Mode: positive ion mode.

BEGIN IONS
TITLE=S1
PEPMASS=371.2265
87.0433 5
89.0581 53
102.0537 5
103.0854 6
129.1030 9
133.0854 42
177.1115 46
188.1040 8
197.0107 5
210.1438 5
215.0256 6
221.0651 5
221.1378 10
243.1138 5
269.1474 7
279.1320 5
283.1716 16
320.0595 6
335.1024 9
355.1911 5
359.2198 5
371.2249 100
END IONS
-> Low-mass fragments fit 133.0854 C6H13O3+, 103.0854 C4H11N2O+, 102.0537 C4H8NO2+, 87.0433 C4H7O2+. It comes off at 2.9 min.

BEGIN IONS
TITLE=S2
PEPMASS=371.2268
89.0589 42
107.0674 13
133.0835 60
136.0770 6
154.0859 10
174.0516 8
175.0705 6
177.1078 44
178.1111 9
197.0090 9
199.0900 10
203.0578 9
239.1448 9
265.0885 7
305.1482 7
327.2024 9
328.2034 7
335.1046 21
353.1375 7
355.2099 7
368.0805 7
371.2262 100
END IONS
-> Composition C16H35O9+; not identified further. It comes off at 2.9 min.

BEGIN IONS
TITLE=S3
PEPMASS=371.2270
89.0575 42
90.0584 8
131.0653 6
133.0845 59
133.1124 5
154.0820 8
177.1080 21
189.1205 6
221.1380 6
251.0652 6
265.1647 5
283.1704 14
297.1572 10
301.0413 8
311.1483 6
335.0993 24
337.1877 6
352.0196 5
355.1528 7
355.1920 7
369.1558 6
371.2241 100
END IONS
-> Composition C16H35O9+; not identified further. It comes off at 2.9 min.

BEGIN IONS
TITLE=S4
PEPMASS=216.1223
79.0174 2
110.9534 3
111.0786 7
121.0593 2
123.0796 3
129.0806 4
139.0742 23 C8H11O2+ (loss of C2H7NO2)
140.0283 3
141.0967 3
153.0846 2
162.0936 3
169.0886 2
179.0098 2
181.0875 4
182.9762 4
197.0833 2
198.0888 4
199.0576 3
199.0950 100 C10H15O4+ (loss of NH3)
200.0975 11
201.0914 3
216.1246 8
END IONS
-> Ion formula probably C10H18NO4+. This ion alone may not settle the call. Confidence 0.85. It comes off at 2.9 min.

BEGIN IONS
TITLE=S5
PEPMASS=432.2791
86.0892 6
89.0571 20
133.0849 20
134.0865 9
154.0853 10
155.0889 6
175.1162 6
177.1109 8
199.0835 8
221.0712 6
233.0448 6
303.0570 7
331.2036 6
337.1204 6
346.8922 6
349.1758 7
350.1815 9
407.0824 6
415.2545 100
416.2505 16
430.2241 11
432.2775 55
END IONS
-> Low-mass fragments fit 154.0853 C8H12NO2+, 133.0849 C6H13O3+. It comes off at 2.9 min.

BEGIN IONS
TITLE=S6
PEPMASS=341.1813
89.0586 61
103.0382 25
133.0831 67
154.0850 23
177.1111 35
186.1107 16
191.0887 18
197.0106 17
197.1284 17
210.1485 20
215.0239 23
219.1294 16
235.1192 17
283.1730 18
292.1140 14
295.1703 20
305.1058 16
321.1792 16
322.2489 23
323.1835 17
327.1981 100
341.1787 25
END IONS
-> Low-mass fragments fit 154.0850 C8H12NO2+, 103.0382 C4H7O3+, 89.0586 C4H9O2+. It comes off at 2.9 min.

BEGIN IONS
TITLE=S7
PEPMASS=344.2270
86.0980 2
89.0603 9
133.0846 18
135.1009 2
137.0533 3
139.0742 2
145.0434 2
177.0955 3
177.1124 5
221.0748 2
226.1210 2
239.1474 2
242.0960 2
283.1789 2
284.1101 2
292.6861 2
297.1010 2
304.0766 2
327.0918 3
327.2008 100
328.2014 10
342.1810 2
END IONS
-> Ion formula probably C14H34NO8+. This ion alone may not settle the call. It comes off at 2.9 min.

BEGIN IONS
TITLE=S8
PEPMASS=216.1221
83.0814 2
105.0349 3
111.0814 6
121.0557 2
123.0780 2
135.0802 2
139.0727 34
140.0778 6
141.0891 2
151.0732 2
155.0546 3
163.0858 3
170.0873 2
171.0997 3
172.9841 4
178.9992 2
180.1072 2
181.0871 6
198.9495 2
199.0954 100 C10H15O4+ (loss of NH3)
200.1005 13
216.1207 5 C10H18NO4+ precursor
END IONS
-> Ion formula probably C10H18NO4+. This ion alone may not settle the call. Confidence 0.77. It comes off at 2.9 min.

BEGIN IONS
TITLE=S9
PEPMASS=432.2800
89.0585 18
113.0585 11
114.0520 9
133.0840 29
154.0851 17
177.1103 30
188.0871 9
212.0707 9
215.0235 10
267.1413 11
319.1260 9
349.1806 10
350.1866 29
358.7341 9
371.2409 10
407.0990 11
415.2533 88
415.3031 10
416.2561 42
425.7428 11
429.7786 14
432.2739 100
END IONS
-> Low-mass fragments fit 154.0851 C8H12NO2+, 89.0585 C4H9O2+. It comes off at 2.9 min.

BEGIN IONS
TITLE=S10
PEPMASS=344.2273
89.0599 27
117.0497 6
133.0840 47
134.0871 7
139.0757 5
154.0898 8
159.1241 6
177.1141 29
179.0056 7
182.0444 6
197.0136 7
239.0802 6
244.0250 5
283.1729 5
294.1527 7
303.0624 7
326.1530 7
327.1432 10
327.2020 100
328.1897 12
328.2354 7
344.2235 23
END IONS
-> Ion formula probably C14H34NO8+. This ion alone may not settle the call. It comes off at 3.0 min.

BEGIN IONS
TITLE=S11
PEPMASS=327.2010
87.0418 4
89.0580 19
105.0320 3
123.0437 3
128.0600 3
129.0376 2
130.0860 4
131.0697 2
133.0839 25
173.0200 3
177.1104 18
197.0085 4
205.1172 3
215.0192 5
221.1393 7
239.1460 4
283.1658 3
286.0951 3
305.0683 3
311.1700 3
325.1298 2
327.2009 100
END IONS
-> Composition C14H31O8+; not identified further. It comes off at 3.0 min.

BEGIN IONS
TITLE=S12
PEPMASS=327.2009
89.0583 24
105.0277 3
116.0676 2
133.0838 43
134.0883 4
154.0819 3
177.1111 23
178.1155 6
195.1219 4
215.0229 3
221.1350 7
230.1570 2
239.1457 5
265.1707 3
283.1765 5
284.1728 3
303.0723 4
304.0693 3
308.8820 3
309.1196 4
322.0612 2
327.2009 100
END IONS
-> Composition C14H31O8+; not identified further. This scan alone may not settle the call. It comes off at 3.0 min.

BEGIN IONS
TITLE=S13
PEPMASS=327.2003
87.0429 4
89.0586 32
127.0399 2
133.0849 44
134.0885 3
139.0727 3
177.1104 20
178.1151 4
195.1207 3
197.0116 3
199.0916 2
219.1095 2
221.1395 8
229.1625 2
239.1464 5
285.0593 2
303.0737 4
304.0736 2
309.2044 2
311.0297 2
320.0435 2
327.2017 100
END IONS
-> Formula candidates: C14H31O8+, score 0.63. If right, neutral C14H30O8, [M+H]+. If C14H31O8+: peaks explained: 239.1464 C10H23O6+, 195.1207 C8H19O5+, 177.1104 C8H17O4+, 133.0849 C6H13O3+, 89.0586 C4H9O2+, 87.0429 C4H7O2+. It comes off at 3.0 min.

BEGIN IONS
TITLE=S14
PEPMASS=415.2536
89.0589 53 C4H9O2+ (piece *CCOCCO)
133.0845 48 C6H13O3+ (piece *CCOCCOCCO)
139.0743 19 C8H11O2+
159.1114 5
177.1119 33 C8H17O4+ (piece *CCOCCOCCOCCO)
197.1241 5
199.0961 99 C10H15O4+
215.1200 7
216.1252 38
217.1275 7
221.0776 32
265.1573 5
309.1917 7
312.2054 5
313.1043 7
315.1378 6
333.1330 5
339.8885 6
371.2288 23
399.1038 5
413.2128 9
415.2528 100 C18H39O10+ precursor
END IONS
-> [M+H]+ of C18H38O10, probably Nonaethylene glycol, OCCOCCOCCOCCOCCOCCOCCOCCOCCO. Confidence 0.83. It comes off at 3.0 min.
Ranked candidates for C18H38O10 [M+H]+: Nonaethylene glycol, OCCOCCOCCOCCOCCOCCOCCOCCOCCO: 0.83 | other: 0.17

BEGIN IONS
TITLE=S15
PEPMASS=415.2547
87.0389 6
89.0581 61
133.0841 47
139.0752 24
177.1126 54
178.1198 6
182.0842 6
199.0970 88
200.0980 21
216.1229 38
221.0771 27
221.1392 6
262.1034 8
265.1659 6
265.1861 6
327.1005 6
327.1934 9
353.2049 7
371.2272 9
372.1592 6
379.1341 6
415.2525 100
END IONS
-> Ion formula probably C18H39O10+. This scan alone may not settle the call. It comes off at 3.0 min.

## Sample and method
Organism listed for the study: Sediment community
Instrument: maXis
Sample metadata: method: maXis; material: sediment extract; extract: methanol
Data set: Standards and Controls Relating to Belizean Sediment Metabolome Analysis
Tags: Sediment metabolome
Accession: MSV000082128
